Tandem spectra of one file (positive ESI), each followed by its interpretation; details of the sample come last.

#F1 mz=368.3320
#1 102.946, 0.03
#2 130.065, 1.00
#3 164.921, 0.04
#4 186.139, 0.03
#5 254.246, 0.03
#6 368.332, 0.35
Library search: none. Formula candidates: C26H42N+ (score 0.18, explains 58%). Low-mass fragments fit 130.065 C9H8N+. Commonly read as 130.065 (indole methylene), though other structures fit. Eluted at 6.1 min. CE 35.

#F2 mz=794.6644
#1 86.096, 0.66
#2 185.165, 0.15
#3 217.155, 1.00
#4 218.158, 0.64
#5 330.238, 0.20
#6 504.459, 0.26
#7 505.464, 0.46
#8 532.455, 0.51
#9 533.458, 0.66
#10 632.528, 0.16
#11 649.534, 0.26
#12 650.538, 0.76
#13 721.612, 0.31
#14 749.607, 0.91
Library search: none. No formula scored well. Precursor loses C2H7N to 749.607. Low-mass fragments fit 86.096 C5H12N+. Commonly read as 86.096 (leucine or isoleucine immonium), though other structures fit. Eluted at 6.1 min. CE 35.

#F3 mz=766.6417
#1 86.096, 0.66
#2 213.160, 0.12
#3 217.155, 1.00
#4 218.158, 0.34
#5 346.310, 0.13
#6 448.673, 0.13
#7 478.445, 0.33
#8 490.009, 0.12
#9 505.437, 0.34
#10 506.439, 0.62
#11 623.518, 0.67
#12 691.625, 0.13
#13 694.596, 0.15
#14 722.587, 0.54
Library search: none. No formula scored well. Low-mass fragments fit 86.096 C5H12N+. Commonly read as 86.096 (leucine or isoleucine immonium), though other structures fit. Eluted at 6.1 min. CE 35.

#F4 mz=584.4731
#1 89.060, 0.27 = C4H9O2+
#2 95.085, 0.06 = C7H11+
#3 102.066, 0.14
#4 105.070, 0.77 = C8H9+
#5 122.096, 0.07
#6 133.086, 0.27
#7 148.129, 0.05
#8 162.060, 0.06
#9 177.112, 0.09 = C8H17O4+
#10 269.268, 0.07
#11 371.229, 0.12 = C16H35O9+
#12 472.975, 0.07
#13 526.462, 0.11
#14 568.484, 1.00
Best ion formula, uncertain: C30H66NO9+. This spectrum alone may not be enough to confirm it. Eluted at 6.1 min. CE 35.
Structure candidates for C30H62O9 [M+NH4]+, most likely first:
- CCCCCCCCCCCCCCOCCOCCOCCOCCOCCOCCOCCOCCO, p=0.31
- none of these, p=0.69

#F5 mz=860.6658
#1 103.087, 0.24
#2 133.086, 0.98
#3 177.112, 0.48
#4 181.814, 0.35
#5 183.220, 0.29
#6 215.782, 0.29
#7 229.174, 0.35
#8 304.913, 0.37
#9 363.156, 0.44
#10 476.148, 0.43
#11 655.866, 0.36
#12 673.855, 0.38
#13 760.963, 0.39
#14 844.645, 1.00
Best ion formula, uncertain: C44H94NO14+. A better scan would help confirm this. Much of the strong signal is not assigned to this ion. Eluted at 6.1 min. CE 35.

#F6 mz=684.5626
#1 80.998, 0.33
#2 89.060, 1.00
#3 133.086, 0.62
#4 202.020, 0.38 = C3H8NO9+
#5 286.306, 0.39
#6 299.370, 0.35
#7 300.232, 0.37 = C20H30NO+
#8 342.315, 0.40 = C24H40N+
#9 342.339, 0.37
Best ion formula, uncertain: C36H78NO10+. Eluted at 6.1 min. CE 35.

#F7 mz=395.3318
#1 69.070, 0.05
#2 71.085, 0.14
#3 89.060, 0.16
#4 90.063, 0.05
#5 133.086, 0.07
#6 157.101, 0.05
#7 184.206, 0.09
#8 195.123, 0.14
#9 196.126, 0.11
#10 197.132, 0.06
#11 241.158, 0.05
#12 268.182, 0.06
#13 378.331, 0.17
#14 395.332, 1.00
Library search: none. No formula scored well. Low-mass fragments fit 157.101 C12H13+, 89.060 C4H9O2+, 71.085 C5H11+, 69.070 C5H9+. Commonly read as 89.060 (polyethylene glycol unit), though other structures fit. Eluted at 6.2 min. CE 35.

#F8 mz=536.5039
#1 71.085, 0.18 = C5H11+
#2 73.028, 0.25 = C3H5O2+
#3 85.101, 0.26 = C6H13+
#4 87.044, 0.11 = C4H7O2+
#5 89.060, 1.00
#6 133.086, 0.72
#7 177.112, 0.22
#8 193.932, 0.11
#9 221.139, 0.11
#10 280.264, 0.80 = C18H34NO+
#11 298.274, 0.32 = C18H36NO2+
#12 327.203, 0.11
#13 518.494, 0.19 = C34H64NO2+ (loss of H2O)
#14 536.505, 0.17 = C34H66NO3+ precursor
Best ion formula, uncertain: C34H66NO3+. This spectrum alone may not be enough to confirm it. The spectrum may be mixed. Eluted at 6.1 min. CE 35.

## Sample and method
Source: Homo sapiens
Instrument: Obitrap ID-X Tribrid
Material: tibial bone
Time: 834 days post-mortem
Method: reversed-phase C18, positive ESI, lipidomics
Decomposition stage: Skeletonised
Clinical group: deceased body donor
Dataset: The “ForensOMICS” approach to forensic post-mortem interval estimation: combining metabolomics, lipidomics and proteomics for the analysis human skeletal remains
